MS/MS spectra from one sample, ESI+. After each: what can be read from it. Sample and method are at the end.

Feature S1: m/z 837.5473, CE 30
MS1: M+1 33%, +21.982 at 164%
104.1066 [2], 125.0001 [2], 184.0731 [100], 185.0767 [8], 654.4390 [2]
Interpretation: Tentatively CCCc1oc(CCCCCCCCC(=O)OCC(COP(=O)([O-])OCC[N+](C)(C)C)OC(=O)CCCC=CCC=CCC=CCC=CCCCCCO)c(C)c1C or a related isomer (C46H78NO10P, [M+H]+). Class: Glycerophospholipids. The selected precursor is its M+1 isotope peak. Confidence 0.51. Eluted at 3.8 min.

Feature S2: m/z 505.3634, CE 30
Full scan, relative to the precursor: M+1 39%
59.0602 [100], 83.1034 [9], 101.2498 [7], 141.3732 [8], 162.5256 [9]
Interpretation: Best ion formula, uncertain: C29H49N2O5+. This ion alone may not settle the call. Confidence 0.73. Eluted at 3.8 min.
Assigned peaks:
- 59.0602 C2H7N2+

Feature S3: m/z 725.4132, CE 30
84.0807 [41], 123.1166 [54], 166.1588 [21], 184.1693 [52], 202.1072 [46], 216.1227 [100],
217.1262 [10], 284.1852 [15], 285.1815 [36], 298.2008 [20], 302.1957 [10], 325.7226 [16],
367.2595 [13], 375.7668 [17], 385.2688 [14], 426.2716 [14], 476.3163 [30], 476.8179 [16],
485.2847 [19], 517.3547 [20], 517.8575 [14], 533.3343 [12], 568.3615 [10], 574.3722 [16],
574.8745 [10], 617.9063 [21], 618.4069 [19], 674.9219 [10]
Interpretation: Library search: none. Candidate ion formulas, none certain: C37H62N2O10P+, score 0.17. Low-mass fragments fit 166.1588 C11H20N+, 123.1166 C9H15+, 84.0807 C5H10N+. The spectrum may be mixed. Eluted at 3.8 min.

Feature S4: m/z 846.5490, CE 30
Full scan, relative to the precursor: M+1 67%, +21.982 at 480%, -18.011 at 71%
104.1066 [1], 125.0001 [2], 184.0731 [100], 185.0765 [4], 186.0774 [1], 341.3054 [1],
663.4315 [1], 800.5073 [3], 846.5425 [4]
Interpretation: Best ion formula, uncertain: C44H81NO12P+. Confidence 0.81. Eluted at 3.9 min.
Assigned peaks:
- 184.0731 C5H15NO4P+
- 846.5425 C44H81NO12P+ (precursor)

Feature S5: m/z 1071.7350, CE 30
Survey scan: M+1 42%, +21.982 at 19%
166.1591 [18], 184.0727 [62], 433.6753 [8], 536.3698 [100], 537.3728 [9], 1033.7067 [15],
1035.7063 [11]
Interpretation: The ion is C54H109N2O14P2+. This ion alone may not settle the call. Eluted at 3.8 min.

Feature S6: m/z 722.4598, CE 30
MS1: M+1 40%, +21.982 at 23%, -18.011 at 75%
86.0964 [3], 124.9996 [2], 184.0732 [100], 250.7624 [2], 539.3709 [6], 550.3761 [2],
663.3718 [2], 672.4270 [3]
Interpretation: A weak lead: PC 28:2;O3, C36H68NO11P, [M+H]+. Confidence 0.69. Eluted at 3.8 min.
Assigned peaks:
- 184.0732 C5H15NO4P+

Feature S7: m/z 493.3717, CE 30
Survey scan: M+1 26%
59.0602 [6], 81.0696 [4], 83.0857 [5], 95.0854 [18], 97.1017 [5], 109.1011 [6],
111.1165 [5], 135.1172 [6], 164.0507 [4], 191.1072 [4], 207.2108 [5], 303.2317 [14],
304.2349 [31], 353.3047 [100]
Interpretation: Best ion formula, uncertain: C29H50NO5+. The selected precursor is its M+1 isotope peak. Confidence 0.76. Eluted at 3.8 min.

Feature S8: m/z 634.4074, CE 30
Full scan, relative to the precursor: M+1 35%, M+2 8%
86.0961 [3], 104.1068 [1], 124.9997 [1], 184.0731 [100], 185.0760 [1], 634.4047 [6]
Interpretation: A weak lead: PC 24:2;O, C32H60NO9P, [M+H]+. Confidence 0.85. Eluted at 3.8 min.
Assigned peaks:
- 184.0731 C5H15NO4P+
- 634.4047 C32H61NO9P+ (precursor)

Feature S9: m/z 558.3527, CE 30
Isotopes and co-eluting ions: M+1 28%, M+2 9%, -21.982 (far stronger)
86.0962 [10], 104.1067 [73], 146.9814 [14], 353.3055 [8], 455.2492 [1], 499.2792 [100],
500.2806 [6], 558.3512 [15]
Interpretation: A weak lead: LPC 19:1, C27H54NO7P, [M+Na]+. Confidence 0.50. Eluted at 3.8 min.
Assigned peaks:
- 86.0962 C5H12N+
- 104.1067 C5H14NO+
- 146.9814 C2H5NaO4P+
- 499.2792 C24H45NaO7P+ loss of C3H9N
- 558.3512 C27H54NNaO7P+ (precursor)

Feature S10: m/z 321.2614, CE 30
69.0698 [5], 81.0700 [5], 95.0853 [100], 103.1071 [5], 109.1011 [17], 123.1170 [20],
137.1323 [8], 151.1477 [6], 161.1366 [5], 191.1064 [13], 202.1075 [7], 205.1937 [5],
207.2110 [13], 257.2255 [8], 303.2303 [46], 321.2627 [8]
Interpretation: Best ion formula, uncertain: C20H34NO2+. The selected precursor is its M+1 isotope peak. Confidence 0.89. The spectrum may be mixed. Eluted at 3.8 min.

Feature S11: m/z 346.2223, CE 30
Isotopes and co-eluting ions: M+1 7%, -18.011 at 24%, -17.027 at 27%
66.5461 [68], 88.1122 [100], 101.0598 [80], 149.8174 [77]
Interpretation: Best ion formula, uncertain: C17H32NO6+. Confidence 0.52. Eluted at 3.9 min.
Assigned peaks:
- 88.1122 C5H14N+
- 101.0598 C5H9O2+

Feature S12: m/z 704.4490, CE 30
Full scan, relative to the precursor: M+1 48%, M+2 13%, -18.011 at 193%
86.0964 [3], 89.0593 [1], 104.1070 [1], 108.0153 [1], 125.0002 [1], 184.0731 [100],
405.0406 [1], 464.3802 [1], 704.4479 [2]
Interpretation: A weak lead: PC 28:3;O2, C36H66NO10P, [M+H]+. Confidence 0.64. Eluted at 3.8 min.
Assigned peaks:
- 184.0731 C5H15NO4P+
- 704.4479 C36H67NO10P+ (precursor)

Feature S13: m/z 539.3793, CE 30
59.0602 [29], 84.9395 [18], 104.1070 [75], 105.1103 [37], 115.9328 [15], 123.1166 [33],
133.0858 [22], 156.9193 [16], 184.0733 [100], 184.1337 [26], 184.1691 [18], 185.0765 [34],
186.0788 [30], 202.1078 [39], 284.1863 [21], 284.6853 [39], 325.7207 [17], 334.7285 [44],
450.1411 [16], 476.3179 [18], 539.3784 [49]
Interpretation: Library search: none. Formula: undetermined. Low-mass fragments fit 133.0858 C6H13O3+, 123.1166 C9H15+, 104.1070 C5H14NO+, 59.0602 C2H7N2+. The spectrum may be mixed. Eluted at 3.8 min.

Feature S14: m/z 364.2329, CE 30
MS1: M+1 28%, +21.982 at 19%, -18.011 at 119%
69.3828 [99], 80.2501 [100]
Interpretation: Best ion formula, uncertain: C17H34NO7+. A better scan would help confirm this. Some main peaks are unassigned, so the spectrum may be mixed. Eluted at 3.9 min.

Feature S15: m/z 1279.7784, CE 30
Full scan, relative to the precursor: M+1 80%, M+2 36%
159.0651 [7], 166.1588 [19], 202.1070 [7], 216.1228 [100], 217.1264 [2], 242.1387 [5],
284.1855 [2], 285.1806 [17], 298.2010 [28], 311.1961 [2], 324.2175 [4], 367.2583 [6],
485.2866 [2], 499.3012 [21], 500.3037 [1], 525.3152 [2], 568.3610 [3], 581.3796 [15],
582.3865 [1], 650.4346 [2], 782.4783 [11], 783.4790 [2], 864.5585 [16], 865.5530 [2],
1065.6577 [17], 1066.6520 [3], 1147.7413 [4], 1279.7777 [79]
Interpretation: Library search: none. Formula: undetermined. Low-mass fragments fit 166.1588 C11H20N+, 159.0651 C7H11O4+. Eluted at 3.8 min.

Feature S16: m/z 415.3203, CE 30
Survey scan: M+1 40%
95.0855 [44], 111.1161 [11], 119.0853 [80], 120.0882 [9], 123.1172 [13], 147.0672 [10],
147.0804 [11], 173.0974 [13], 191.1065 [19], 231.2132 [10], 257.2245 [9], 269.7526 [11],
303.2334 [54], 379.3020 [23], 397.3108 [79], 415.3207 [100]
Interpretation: The ion is C27H43O3+. Eluted at 3.8 min.

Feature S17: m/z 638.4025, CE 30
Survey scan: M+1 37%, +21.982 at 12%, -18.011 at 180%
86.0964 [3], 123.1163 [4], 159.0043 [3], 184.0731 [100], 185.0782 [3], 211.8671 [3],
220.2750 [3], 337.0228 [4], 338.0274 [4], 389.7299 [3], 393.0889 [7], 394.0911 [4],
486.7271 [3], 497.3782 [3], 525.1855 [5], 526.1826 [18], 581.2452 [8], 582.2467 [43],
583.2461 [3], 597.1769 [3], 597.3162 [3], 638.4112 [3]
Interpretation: Best ion formula, uncertain: C31H61NO10P+. This ion alone may not settle the call. Confidence 0.81. Eluted at 3.8 min.
Assigned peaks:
- 184.0731 C5H15NO4P+

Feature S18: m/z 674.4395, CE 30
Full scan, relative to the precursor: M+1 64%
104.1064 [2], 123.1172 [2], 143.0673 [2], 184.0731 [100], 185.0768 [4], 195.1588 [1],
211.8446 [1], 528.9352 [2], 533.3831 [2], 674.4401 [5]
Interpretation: Best ion formula, uncertain: C35H65NO9P+. Confidence 0.84. Eluted at 3.8 min.
Assigned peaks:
- 184.0731 C5H15NO4P+
- 674.4401 C35H65NO9P+ (precursor)

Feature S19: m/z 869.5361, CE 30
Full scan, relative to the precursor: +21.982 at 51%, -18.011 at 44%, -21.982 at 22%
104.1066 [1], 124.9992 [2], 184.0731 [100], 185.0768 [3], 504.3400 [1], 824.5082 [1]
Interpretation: Best ion formula, uncertain: C46H79NO12P+. The selected precursor is its M+1 isotope peak. Confidence 0.67. Eluted at 3.8 min.

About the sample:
Organism or sample type: Caenorhabditis elegans
Instrument: Thermo Orbitrap ID-X Tribrid
Material: whole worms (day 1 adults)
Medium: NGM plates with OP50, 51 mM NaCl
Time: day 1 adult
Genotype: wild type
Method: positive mode lipidomics, C18
Run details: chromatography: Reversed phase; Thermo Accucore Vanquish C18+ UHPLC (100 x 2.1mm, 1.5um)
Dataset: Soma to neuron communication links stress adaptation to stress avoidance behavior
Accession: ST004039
